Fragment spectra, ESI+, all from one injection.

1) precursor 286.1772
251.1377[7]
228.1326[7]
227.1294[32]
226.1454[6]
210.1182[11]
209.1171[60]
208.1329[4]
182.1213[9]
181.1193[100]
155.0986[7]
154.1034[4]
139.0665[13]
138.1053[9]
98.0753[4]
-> Ranked ion formulas (unconfirmed): C13H24N3O4+, score 0.10. RT = 2.1 min

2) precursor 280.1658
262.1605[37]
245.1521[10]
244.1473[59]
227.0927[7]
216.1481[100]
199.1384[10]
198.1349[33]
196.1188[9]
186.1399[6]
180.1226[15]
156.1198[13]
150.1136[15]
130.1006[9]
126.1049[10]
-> Losses from the precursor: CH2O2 + H2O to 216.1481. RT = 2.2 min

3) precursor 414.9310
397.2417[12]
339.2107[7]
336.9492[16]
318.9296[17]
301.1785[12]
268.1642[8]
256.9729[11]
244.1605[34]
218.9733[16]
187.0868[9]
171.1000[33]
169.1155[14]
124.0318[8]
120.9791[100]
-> Reads as inorganic or metal-containing ion. A better scan would help confirm this. Estimated probability 0.76. RT = 4.9 min

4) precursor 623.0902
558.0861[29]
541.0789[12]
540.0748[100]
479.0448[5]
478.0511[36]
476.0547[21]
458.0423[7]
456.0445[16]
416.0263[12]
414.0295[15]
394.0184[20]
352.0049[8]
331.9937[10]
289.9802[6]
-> Ranked ion formulas (unconfirmed): C18H29N2O18P2+, score 0.09. RT = 9.0 min

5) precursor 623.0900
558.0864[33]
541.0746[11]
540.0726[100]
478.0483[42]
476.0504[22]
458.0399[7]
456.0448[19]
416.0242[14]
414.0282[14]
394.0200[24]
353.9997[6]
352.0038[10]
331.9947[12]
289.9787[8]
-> Ranked ion formulas (unconfirmed): C18H29N2O18P2+, score 0.08. RT = 6.3 min

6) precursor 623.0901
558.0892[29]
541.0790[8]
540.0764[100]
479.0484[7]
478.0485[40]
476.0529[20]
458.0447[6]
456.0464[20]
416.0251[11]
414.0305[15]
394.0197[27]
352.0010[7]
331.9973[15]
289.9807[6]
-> Ranked ion formulas (unconfirmed): C18H29N2O18P2+, score 0.10. RT = 11.1 min

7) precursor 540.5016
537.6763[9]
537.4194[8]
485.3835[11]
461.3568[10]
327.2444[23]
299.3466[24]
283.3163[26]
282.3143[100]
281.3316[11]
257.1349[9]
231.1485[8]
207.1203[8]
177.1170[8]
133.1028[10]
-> Tentative composition C33H66NO4+. A better scan would help confirm this. Estimated probability 0.78. RT = 12.3 min.
Peaks:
  282.3143: C19H40N+
  133.1028: C10H13+

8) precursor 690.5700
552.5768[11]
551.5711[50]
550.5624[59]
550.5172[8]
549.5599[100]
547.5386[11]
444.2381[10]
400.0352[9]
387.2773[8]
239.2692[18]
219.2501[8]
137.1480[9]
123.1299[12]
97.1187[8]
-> Ranked ion formulas (unconfirmed): C42H76NO6+, score 0.15. RT = 10.7 min

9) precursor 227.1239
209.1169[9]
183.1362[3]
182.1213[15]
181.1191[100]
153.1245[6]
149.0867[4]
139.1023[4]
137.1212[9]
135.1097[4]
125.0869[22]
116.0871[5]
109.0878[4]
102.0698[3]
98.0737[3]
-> Losses from the precursor: CH2O2 to 181.1191. Ranked ion formulas (unconfirmed): C7H19N2O6+, score 0.23. RT = 8.4 min

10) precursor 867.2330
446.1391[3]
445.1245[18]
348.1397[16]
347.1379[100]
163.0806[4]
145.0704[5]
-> Tentative composition C40H44NaO20+. Estimated probability 0.51. RT = 6.3 min.
Peaks:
  347.1379: C24H20NaO+

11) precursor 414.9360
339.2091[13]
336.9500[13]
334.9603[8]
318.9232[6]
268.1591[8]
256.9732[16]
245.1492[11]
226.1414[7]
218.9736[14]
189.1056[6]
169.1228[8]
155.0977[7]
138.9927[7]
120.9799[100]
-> Reads as inorganic or metal-containing ion. A better scan would help confirm this. Estimated probability 0.74. RT = 4.8 min

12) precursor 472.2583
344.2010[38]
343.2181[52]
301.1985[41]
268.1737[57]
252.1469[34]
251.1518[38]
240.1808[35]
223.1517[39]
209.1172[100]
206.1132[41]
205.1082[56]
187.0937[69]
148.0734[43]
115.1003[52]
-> Losses from the precursor: C5H7NO3 to 343.2181. RT = 4.1 min

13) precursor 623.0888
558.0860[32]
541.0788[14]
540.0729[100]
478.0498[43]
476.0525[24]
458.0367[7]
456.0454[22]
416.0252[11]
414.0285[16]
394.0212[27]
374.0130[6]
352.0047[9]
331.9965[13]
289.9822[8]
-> Ranked ion formulas (unconfirmed): C18H29N2O18P2+, score 0.10. RT = 8.4 min

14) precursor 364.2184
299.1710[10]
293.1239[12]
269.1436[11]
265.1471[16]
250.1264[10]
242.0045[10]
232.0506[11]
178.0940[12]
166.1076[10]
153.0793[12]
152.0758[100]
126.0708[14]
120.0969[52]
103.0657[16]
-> No confident match or formula. RT = 9.3 min

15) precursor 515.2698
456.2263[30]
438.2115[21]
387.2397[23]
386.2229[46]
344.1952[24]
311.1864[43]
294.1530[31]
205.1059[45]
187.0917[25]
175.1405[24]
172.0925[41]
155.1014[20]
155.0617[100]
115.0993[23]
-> Losses from the precursor: C5H7NO3 to 386.2229. Ranked ion formulas (unconfirmed): C27H39N4O4S+, score 0.10. RT = 2.8 min

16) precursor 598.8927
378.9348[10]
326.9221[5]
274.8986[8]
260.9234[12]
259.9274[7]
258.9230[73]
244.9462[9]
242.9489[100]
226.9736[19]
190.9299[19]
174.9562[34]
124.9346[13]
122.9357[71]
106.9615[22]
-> Reads as inorganic or metal-containing ion. Estimated probability 0.80. RT = 1.2 min

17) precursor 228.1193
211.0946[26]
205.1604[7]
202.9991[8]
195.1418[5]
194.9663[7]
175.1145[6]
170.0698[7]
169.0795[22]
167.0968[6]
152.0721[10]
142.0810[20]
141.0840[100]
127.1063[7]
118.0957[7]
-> Fragments with one fitting formula: 118.0957 C4H12N3O+. RT = 2.6 min

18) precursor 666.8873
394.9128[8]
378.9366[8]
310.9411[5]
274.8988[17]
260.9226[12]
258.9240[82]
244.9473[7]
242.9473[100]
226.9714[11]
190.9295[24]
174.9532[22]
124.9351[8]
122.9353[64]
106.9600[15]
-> Reads as inorganic or metal-containing ion. Estimated probability 0.80. RT = 1.3 min

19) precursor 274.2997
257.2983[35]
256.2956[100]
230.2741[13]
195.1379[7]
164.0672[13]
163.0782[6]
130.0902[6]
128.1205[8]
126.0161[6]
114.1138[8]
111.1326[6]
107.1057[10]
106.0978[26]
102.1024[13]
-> Fragments with one fitting formula: 102.1024 C4H12N3+. RT = 9.6 min

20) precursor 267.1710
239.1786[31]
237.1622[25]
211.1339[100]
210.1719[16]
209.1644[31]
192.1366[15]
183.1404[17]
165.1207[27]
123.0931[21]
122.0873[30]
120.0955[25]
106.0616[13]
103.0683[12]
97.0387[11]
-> Losses from the precursor: CH2O to 237.1622, C2H5NO2 to 192.1366. Fragments with one fitting formula: 123.0931 C7H11N2+. RT = 3.0 min

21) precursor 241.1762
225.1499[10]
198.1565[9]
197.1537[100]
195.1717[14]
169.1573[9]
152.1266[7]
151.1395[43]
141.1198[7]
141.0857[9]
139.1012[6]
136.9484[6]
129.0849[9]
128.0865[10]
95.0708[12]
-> Losses from the precursor: CH2O2 to 195.1717. RT = 8.6 min

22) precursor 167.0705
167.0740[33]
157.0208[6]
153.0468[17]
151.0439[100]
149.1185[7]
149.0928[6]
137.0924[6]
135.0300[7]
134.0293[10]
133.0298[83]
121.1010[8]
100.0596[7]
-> Tentative composition C9H11O3+. A better scan would help confirm this. Some main peaks are unassigned, so the spectrum may be mixed. RT = 9.5 min

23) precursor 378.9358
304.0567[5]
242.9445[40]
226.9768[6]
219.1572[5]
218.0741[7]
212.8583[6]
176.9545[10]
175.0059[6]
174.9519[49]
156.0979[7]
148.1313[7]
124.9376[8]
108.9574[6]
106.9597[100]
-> Reads as inorganic or metal-containing ion. Estimated probability 0.80. RT = 1.3 min

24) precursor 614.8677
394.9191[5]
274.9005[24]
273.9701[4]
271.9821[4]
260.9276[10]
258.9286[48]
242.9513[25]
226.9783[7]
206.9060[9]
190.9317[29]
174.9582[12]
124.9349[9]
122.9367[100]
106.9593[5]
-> Reads as inorganic or metal-containing ion. Estimated probability 0.80. RT = 1.3 min

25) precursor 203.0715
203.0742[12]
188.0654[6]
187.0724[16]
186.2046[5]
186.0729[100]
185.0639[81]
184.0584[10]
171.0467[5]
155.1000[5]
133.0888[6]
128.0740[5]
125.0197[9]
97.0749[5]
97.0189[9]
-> Tentative composition C12H11O3+. Some main peaks are unassigned, so the spectrum may be mixed. RT = 10.2 min

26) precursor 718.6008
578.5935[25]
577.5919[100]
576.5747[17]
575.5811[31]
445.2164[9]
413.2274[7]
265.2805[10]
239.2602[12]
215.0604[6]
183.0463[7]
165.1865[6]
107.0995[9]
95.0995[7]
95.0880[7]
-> Tentative composition C44H80NO6+. Estimated probability 0.57. RT = 10.6 min.
Peaks:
  577.5919: C39H77O2+
  576.5747: C38H74NO2+
  575.5811: C39H75O2+

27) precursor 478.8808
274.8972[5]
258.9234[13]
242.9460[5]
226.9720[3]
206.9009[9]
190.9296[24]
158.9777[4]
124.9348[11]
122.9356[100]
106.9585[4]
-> Reads as inorganic or metal-containing ion. Estimated probability 0.80. RT = 1.2 min

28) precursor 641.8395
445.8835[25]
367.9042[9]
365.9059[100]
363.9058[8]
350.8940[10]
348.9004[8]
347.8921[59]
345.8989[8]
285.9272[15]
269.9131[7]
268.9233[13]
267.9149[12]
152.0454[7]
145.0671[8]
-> Reads as inorganic or metal-containing ion. A better scan would help confirm this. Estimated probability 0.76. RT = 4.6 min

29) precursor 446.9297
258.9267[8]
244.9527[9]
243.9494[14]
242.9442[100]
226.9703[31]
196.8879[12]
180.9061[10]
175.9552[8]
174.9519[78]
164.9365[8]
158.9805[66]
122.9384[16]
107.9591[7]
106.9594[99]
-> Reads as inorganic or metal-containing ion. Estimated probability 0.80. RT = 1.2 min

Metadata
Species named by the depositors: Colostethus panamansis
Mass spectrometer: maXis
Medium: R2A broth
Setting: dorsal skin
Extract: ethyl acetate
Data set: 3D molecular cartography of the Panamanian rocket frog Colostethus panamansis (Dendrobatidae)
